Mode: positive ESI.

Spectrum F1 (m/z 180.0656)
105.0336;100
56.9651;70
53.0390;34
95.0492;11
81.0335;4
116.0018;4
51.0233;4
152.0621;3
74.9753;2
Small ions: 95.0492 C6H7O+, 53.0390 C4H5+. Retention 1520 s.

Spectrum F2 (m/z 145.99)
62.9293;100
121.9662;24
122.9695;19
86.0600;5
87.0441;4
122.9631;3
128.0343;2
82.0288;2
Reads as inorganic or metal-containing ion. (p = 0.80). Retention 1504 s.

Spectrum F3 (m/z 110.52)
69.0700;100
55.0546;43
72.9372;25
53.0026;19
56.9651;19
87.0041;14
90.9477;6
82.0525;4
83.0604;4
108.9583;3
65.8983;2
No confident match or formula. Retention 1467 s.

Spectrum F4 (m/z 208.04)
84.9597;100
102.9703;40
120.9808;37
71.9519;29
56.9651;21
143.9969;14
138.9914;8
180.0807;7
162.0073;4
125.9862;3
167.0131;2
Reads as inorganic or metal-containing ion. (p = 0.80). Retention 1504 s.

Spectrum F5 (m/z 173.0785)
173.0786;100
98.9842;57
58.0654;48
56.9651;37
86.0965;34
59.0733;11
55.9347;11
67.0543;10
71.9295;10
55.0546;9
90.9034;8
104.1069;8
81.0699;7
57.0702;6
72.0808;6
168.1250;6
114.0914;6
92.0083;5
Small ions: 57.0702 C4H9+. Retention 1495 s.

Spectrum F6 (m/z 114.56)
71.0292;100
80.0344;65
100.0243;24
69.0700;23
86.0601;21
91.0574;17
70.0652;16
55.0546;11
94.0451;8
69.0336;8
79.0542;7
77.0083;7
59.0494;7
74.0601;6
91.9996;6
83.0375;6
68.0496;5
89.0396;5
Unassigned. Retention 1480 s.

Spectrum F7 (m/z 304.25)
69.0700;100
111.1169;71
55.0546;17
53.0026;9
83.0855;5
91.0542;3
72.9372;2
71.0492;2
Small ions: 111.1169 C8H15+, 69.0700 C5H9+, 55.0546 C4H7+. Retention 1525 s.

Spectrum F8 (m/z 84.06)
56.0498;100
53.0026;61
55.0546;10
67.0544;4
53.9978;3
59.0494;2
Unknown. Retention 1519 s.

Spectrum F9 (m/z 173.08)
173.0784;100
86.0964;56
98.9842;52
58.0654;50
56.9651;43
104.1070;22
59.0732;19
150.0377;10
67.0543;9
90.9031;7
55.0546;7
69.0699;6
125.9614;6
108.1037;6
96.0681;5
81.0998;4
Small ions: 69.0699 C5H9+, 67.0543 C5H7+, 55.0546 C4H7+. Retention 1472 s.

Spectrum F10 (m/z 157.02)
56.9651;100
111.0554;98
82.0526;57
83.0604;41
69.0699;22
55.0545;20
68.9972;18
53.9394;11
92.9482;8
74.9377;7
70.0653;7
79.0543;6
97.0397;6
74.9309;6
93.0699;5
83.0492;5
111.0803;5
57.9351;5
Small ions: 83.0492 C5H7O+, 79.0543 C6H7+. Retention 1527 s.

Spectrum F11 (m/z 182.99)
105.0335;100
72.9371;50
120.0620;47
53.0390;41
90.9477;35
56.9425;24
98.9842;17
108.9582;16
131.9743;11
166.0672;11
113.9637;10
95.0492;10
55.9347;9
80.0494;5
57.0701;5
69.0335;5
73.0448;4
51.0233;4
Reads as inorganic or metal-containing ion. (p = 0.80). Retention 1460 s.

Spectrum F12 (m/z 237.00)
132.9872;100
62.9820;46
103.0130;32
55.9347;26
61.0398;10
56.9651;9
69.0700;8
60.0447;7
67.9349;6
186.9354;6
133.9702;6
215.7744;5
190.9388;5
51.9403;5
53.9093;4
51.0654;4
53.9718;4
Reads as inorganic or metal-containing ion. (p = 0.80). Retention 1522 s.

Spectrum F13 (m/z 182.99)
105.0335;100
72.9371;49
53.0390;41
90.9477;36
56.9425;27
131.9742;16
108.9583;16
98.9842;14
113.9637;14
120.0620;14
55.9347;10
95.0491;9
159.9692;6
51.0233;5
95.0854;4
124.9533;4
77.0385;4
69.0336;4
Reads as inorganic or metal-containing ion. (p = 0.80). Retention 1501 s.

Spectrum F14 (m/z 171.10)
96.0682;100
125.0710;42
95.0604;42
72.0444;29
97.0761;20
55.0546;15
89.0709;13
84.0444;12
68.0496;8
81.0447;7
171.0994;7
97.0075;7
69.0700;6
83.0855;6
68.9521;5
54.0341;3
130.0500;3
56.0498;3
Small ions: 125.0710 C6H9N2O+, 97.0761 C5H9N2+, 95.0604 C5H7N2+, 69.0700 C5H9+, 55.0546 C4H7+. Retention 1476 s.

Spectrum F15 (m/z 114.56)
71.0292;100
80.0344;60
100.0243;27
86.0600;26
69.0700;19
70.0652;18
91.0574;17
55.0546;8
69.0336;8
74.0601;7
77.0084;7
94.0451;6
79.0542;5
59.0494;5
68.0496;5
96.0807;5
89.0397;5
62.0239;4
Unassigned. Retention 1501 s.

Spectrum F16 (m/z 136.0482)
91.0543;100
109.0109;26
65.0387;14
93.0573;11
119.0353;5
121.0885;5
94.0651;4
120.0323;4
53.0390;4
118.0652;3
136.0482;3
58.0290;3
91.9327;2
Unknown. Retention 1502 s.

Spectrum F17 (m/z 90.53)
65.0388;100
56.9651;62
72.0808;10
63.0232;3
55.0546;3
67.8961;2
Unknown. Retention 1518 s.

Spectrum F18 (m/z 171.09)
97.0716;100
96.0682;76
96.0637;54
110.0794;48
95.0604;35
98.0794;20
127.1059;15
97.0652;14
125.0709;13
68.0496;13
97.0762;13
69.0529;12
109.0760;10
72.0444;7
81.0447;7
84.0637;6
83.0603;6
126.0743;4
Small ions: 109.0760 C6H9N2+, 97.0762 C5H9N2+, 95.0604 C5H7N2+, 81.0447 C4H5N2+, 68.0496 C4H6N+. Retention 1500 s.

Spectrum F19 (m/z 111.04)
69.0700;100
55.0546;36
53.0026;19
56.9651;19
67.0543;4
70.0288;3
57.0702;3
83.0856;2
Unassigned. Retention 1493 s.

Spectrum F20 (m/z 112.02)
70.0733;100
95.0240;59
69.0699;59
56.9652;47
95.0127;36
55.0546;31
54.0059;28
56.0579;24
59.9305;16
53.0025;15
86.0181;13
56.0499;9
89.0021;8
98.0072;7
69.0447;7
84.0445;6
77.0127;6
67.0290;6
Not annotated. Retention 1491 s.

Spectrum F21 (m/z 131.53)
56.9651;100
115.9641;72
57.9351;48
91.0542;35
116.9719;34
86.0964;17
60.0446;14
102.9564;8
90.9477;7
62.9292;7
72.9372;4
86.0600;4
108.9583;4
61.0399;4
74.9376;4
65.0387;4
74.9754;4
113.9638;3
Reads as inorganic or metal-containing ion. (p = 0.80). Retention 1522 s.

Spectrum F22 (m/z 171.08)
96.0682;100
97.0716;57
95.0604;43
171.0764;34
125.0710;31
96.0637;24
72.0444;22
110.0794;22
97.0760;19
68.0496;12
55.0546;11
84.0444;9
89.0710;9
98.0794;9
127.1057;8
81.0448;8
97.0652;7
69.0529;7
Small ions: 55.0546 C4H7+. Retention 1519 s.

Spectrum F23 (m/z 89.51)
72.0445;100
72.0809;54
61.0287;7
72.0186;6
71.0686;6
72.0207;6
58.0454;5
No confident match or formula. Retention 1510 s.

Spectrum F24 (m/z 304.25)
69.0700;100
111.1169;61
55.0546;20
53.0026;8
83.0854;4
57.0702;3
Small ions: 111.1169 C8H15+, 69.0700 C5H9+, 55.0546 C4H7+. Retention 1468 s.

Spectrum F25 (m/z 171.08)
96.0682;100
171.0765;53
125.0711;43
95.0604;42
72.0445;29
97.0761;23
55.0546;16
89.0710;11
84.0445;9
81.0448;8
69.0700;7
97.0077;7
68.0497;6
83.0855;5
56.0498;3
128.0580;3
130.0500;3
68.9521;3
Small ions: 83.0855 C6H11+, 69.0700 C5H9+, 55.0546 C4H7+. Retention 1460 s.

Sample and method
Instrument: Q Exactive
Sample: run type: standard; method: MS/MS fragmentation, positive mode; material: metabolite standard mixture 2 (amino acids, organic acids, sugars, lactones, carnitine, choline)
Data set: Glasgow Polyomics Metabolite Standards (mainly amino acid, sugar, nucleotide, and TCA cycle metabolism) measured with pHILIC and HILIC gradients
Keywords: Metabolite Standards, Reference Compounds, Amino acids, Sugars, TCA cycle intermediates, pHILIC
Accession: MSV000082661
